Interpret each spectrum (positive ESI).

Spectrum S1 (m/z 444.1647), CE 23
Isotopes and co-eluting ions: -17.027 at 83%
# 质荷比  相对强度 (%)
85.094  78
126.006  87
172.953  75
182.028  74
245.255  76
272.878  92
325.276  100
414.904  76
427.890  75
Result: Tentative composition C23H26NO8+. Another ion of the same compound would help confirm this. Retention 2.7 min.

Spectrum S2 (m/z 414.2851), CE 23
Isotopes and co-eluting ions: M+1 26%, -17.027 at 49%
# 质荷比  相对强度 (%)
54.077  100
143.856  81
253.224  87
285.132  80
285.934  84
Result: Tentative composition C22H40NO6+. Another ion of the same compound would help confirm this. Some main peaks are unassigned, so the spectrum may be mixed. Retention 2.7 min.

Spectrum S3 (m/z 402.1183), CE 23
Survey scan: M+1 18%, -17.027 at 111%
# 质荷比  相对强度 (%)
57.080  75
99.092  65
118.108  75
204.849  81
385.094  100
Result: Tentative composition C20H20NO8+. Another ion of the same compound would help confirm this. Some main peaks are unassigned, so the spectrum may be mixed. Retention 2.7 min.

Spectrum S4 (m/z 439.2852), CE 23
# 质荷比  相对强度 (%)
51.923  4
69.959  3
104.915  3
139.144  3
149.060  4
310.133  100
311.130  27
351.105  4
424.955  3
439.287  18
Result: Ranked ion formulas (unconfirmed): C29H35N4+ (53% of fragment height). Retention 2.7 min.

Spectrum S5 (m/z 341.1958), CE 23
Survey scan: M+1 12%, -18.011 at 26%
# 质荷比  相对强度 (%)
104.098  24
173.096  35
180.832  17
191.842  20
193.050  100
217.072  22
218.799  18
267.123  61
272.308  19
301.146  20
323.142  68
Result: Tentative composition C18H29O6+. Another ion of the same compound would help confirm this. Retention 2.7 min.

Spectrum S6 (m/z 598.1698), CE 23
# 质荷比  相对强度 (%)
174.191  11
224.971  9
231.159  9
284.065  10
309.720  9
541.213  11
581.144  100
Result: Ranked ion formulas (unconfirmed): C30H34BrFN3O4+ (66% of fragment height). Retention 2.7 min.

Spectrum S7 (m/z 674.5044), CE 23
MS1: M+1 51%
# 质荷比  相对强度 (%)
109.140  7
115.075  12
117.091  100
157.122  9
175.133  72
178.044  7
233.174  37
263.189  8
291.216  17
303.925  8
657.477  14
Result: Tentatively PPG (11), CC(O)COC(C)COC(C)COC(C)COC(C)COC(C)COC(C)COC(C)COC(C)COC(C)COC(C)CO (C33H68O12, [M+NH4]+). Likely class: Organooxygen compounds. Confidence 0.69. Retention 2.8 min.
Fragment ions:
- 115.075 C6H11O2+
- 117.091 C6H13O2+
- 157.122 C9H17O2+
- 175.133 C9H19O3+
- 233.174 C12H25O4+
- 291.216 C15H31O5+
- 657.477 C33H69O12+
Chance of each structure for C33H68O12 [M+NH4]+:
- 0.69 PPG (11), CC(O)COC(C)COC(C)COC(C)COC(C)COC(C)COC(C)COC(C)COC(C)COC(C)COC(C)CO
- 0.31 not listed

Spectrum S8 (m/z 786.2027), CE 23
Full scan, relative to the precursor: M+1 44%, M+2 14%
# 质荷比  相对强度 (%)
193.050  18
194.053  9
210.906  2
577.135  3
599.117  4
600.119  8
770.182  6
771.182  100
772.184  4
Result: Tentative composition C40H36NO16+. This scan alone may not settle the call. Retention 2.8 min.

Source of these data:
Organism or sample type: Homo sapiens
MS platform: Thermo Orbitrap Exploris 240
Sample metadata: material: cultured fibroblast cells; treatment: mock infection; strain: HFF-hTERT fibroblasts; time: 24 hours post infection; chromatography: Reversed phase; Phenomenex Kinetex C18 (100 x 2.1mm,2.6um)
Title: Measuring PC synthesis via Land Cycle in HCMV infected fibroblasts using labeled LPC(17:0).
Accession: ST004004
